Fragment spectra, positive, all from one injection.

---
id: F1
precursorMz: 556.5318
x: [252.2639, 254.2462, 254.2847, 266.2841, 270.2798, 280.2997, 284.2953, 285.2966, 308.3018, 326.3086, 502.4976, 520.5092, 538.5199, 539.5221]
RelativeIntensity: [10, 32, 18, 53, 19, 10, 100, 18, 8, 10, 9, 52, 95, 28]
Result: Probably Cer 34:0;O3, C34H69NO4, as [M+H]+. tR 10.1 min.
Assigned peaks: m/z 254.2847 C17H36N+ | m/z 266.2841 C18H36N+ | m/z 270.2798 C17H36NO+ | m/z 280.2997 C19H38N+ | m/z 284.2953 C18H38NO+ | m/z 502.4976 C34H64NO+ loss of 3 H2O | m/z 520.5092 C34H66NO2+ loss of 2 H2O | m/z 538.5199 C34H68NO3+ loss of H2O

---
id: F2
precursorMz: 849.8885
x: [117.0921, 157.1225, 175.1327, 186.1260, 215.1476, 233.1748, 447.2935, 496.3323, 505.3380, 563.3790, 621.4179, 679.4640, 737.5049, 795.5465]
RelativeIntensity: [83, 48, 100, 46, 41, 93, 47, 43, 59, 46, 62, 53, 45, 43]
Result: Small ions: 157.1225 C9H17O2+. tR 11.1 min.

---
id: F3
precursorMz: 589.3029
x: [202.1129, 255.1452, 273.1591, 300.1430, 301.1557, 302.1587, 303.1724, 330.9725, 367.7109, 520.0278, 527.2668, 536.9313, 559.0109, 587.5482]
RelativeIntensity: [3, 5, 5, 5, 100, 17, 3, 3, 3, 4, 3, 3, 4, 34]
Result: Ion C33H41N4O6+, likely [M+H]+ of C33H40N4O6; structure open. Likely class: Tetrapyrroles and derivatives. tR 8.9 min.
Structure candidates for C33H40N4O6 [M+H]+, most likely first: CCC1=C(C)C(=Cc2[nH]c(Cc3[nH]c(C=C4NC(=O)C(C)=C4CC)c(C)c3CCC(=O)O)c(CCC(=O)O)c2C)NC1=O: 0.30 | CCC1=C(C)C(=O)N=C1Cc1[nH]c(Cc2[nH]c(CC3=NC(=O)C(C)=C3CC)c(C)c2CCC(=O)O)c(CCC(=O)O)c1C: 0.10 | CCC1=C(C)C(=Cc2[nH]c(Cc3[nH]c(C=C4NC(=O)C(CC)=C4C)c(C)c3CCC(=O)O)c(CCC(=O)O)c2C)NC1=O: 0.04 | CCC1=C(C)C(=O)NC1=Cc1[nH]c(Cc2[nH]c(C=C3NC(=O)C(C)=C3CC)c(CCC(=O)O)c2C)c(C)c1CCC(=O)O: 0.03 | none of these: 0.53
Assigned peaks: m/z 255.1452 C11H19N4O3+ | m/z 273.1591 C16H21N2O2+ | m/z 301.1557 C17H21N2O3+

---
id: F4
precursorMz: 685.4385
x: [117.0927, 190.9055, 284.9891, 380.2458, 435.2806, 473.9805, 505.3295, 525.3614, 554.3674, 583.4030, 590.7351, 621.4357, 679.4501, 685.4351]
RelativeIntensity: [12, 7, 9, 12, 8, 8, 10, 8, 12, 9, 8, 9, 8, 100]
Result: Ion formula probably C42H63NaO4P+. This scan alone may not settle the call. tR 10.8 min.

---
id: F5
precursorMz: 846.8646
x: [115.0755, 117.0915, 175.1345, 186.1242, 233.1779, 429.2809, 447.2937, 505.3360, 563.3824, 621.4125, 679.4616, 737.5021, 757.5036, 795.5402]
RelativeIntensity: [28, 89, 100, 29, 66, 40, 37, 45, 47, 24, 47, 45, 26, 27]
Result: Small ions: 117.0915 C6H13O2+, 115.0755 C6H11O2+. tR 10.1 min.

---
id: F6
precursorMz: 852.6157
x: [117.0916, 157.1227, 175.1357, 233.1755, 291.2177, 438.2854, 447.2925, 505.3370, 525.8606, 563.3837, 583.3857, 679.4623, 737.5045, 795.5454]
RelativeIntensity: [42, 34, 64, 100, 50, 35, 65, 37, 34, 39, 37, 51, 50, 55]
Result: Small ions: 157.1227 C9H17O2+, 117.0916 C6H13O2+. tR 11.7 min.

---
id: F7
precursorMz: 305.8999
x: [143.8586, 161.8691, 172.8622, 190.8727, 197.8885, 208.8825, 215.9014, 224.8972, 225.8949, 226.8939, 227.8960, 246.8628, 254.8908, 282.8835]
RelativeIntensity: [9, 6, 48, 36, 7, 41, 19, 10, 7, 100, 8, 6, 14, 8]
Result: Reads as inorganic or metal-containing ion. tR 12.4 min.

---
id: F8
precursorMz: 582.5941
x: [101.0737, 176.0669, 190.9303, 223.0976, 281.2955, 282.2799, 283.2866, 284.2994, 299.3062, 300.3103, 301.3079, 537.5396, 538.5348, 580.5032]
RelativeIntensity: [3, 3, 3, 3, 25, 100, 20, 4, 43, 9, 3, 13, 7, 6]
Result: [M+NH4]+ of C36H72N2O2; probably N-[2-(hexadecanoylamino)ethyl]octadecanamide, CCCCCCCCCCCCCCCCCC(=O)NCCNC(=O)CCCCCCCCCCCCCCC or a near isomer. tR 11.2 min.
Structure candidates for C36H72N2O2 [M+NH4]+, most likely first: N-[2-(hexadecanoylamino)ethyl]octadecanamide, CCCCCCCCCCCCCCCCCC(=O)NCCNC(=O)CCCCCCCCCCCCCCC: 0.70 | none of these: 0.30
Assigned peaks: m/z 281.2955 C18H37N2+ | m/z 282.2799 C18H36NO+ | m/z 299.3062 C18H39N2O+

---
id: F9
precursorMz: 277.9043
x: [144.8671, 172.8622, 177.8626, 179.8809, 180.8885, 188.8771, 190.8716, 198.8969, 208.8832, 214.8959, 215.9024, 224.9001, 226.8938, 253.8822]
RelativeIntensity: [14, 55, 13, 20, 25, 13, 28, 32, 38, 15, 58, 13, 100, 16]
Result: Reads as inorganic or metal-containing ion. tR 12.5 min.

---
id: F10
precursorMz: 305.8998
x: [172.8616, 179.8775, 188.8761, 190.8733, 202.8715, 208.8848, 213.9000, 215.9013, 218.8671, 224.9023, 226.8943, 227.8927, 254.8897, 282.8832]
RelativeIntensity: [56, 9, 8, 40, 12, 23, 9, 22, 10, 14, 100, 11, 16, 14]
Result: Reads as inorganic or metal-containing ion. tR 12.3 min.

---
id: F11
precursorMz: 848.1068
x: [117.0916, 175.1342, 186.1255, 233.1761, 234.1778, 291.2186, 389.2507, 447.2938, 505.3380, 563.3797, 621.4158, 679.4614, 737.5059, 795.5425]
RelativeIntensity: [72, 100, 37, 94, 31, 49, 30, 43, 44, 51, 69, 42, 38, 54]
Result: Small ions: 117.0916 C6H13O2+. tR 10.5 min.

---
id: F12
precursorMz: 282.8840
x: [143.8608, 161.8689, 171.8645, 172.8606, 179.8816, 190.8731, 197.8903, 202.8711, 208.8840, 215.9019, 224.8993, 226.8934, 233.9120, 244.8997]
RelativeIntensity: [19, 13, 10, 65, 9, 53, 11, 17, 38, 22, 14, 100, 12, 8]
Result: Reads as inorganic or metal-containing ion. tR 12.5 min.

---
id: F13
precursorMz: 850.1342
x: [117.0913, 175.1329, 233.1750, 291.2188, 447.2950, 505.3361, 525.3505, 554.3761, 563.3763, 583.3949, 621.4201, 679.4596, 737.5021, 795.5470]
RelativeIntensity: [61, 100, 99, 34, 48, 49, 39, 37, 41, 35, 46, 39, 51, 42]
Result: Small ions: 117.0913 C6H13O2+. tR 10.4 min.

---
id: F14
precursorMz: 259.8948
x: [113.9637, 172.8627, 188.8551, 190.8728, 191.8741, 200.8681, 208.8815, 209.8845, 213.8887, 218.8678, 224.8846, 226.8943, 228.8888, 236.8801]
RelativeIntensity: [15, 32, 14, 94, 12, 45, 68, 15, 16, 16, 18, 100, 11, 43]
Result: Reads as inorganic or metal-containing ion. tR 12.3 min.

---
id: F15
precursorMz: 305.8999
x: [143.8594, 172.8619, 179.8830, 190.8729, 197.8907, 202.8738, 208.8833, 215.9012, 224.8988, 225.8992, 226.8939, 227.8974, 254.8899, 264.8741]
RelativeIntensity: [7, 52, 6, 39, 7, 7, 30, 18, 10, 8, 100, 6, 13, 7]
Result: Reads as inorganic or metal-containing ion. tR 12.4 min.

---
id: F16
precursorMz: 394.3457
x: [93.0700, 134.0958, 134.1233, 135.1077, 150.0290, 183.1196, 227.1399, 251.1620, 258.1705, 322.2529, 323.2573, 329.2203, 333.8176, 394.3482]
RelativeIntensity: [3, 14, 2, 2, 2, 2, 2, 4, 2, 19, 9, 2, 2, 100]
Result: [M+H]+ of C28H43N; probably DODPA, CC(C)(C)CC(C)(C)c1ccc(Nc2ccc(C(C)(C)CC(C)(C)C)cc2)cc1 or a near isomer. This scan alone may not settle the call. tR 9.7 min.
Structure candidates for C28H43N [M+H]+, most likely first: DODPA, CC(C)(C)CC(C)(C)c1ccc(Nc2ccc(C(C)(C)CC(C)(C)C)cc2)cc1: 0.43 | CCCCCC(C)(C)c1ccc(Nc2ccc(C(C)(C)CCCCC)cc2)cc1: 0.09 | CCCC(C)C(C)(C)c1ccc(Nc2ccc(C(C)(C)C(C)CCC)cc2)cc1: 0.03 | none of these: 0.45
Assigned peaks: m/z 93.0700 C7H9+ | m/z 134.0958 C9H12N+ | m/z 322.2529 C23H32N+ loss of C5H12 | m/z 394.3482 C28H44N+ (precursor)

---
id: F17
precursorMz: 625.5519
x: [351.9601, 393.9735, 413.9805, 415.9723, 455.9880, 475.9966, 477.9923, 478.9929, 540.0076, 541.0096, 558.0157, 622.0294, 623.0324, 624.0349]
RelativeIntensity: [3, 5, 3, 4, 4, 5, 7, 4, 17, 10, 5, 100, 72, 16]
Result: The ion is C37H73N2O5+. Much of the strong signal is not assigned to this ion. tR 9.1 min.

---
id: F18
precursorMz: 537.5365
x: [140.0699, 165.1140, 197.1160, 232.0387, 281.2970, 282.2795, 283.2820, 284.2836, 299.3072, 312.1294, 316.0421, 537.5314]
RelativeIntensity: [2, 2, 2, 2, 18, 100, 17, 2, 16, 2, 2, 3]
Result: Ion C34H69N2O2+, likely [M+H]+ of C34H68N2O2; structure open. This scan alone may not settle the call. tR 11.1 min.
Structure candidates for C34H68N2O2 [M+H]+, most likely first: N-[2-(hexadecanoylamino)ethyl]hexadecanamide, CCCCCCCCCCCCCCCC(=O)NCCNC(=O)CCCCCCCCCCCCCCC: 0.45 | none of these: 0.55
Assigned peaks: m/z 282.2795 C18H36NO+ | m/z 299.3072 C18H39N2O+ | m/z 537.5314 C34H69N2O2+ (precursor)

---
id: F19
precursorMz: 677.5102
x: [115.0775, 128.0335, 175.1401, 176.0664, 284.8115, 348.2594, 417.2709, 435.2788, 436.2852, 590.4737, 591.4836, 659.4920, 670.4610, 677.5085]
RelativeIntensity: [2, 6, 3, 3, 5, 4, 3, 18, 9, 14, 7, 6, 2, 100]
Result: Ion formula probably C37H70N2NaO7+. This scan alone may not settle the call. tR 10.0 min.

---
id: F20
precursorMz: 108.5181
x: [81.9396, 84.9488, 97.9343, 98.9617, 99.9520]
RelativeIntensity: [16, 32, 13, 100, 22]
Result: Reads as inorganic or metal-containing ion. This scan alone may not settle the call. tR 12.2 min.

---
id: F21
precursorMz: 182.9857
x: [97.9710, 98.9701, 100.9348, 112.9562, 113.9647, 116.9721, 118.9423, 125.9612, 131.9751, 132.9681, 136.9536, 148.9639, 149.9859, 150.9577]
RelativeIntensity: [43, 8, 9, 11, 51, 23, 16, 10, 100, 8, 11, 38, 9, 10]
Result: Reads as inorganic or metal-containing ion. tR 12.5 min.

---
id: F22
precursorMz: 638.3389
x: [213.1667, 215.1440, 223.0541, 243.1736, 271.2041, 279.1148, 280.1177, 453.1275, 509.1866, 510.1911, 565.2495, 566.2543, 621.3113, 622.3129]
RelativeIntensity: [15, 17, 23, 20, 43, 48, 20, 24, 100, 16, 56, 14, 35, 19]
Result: Ion formula probably C33H54NO7P2+. This scan alone may not settle the call. tR 9.1 min.
Structure candidates for C33H50O7P2 [M+NH4]+, most likely first: CC(C)(C)c1ccc(OP2OCC3(CO2)COP(=O)(Oc2ccc(C(C)(C)C)cc2C(C)(C)C)OC3)c(C(C)(C)C)c1: 0.10 | none of these: 0.90
Assigned peaks: m/z 215.1440 C15H19O+ | m/z 243.1736 C17H23O+ | m/z 279.1148 C15H20O3P+ | m/z 509.1866 C25H35O7P2+ | m/z 565.2495 C29H43O7P2+ loss of C4H11N | m/z 621.3113 C33H51O7P2+ loss of NH3

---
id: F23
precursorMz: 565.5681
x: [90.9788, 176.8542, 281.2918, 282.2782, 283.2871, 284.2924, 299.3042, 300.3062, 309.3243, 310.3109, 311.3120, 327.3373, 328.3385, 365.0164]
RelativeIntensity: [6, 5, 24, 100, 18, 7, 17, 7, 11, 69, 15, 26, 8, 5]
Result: [M+H]+ of C36H72N2O2; probably N-[2-(hexadecanoylamino)ethyl]octadecanamide, CCCCCCCCCCCCCCCCCC(=O)NCCNC(=O)CCCCCCCCCCCCCCC or a near isomer. This scan alone may not settle the call. tR 9.0 min.
Structure candidates for C36H72N2O2 [M+H]+, most likely first: N-[2-(hexadecanoylamino)ethyl]octadecanamide, CCCCCCCCCCCCCCCCCC(=O)NCCNC(=O)CCCCCCCCCCCCCCC: 0.74 | none of these: 0.26
Assigned peaks: m/z 282.2782 C18H36NO+ | m/z 310.3109 C20H40NO+ | m/z 327.3373 C20H43N2O+

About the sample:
Sample origin: Mus musculus
Instrument: impact
Sample: extract: methanol-water (1:1); material: caecum tissue; method: C18 RP-UHPLC, Bruker Maxis Impact, positive ESI; health: healthy
Study: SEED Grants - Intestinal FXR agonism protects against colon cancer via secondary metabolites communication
Keywords: SEED Grants, Mouse, GNPS, Metabolomics
Repository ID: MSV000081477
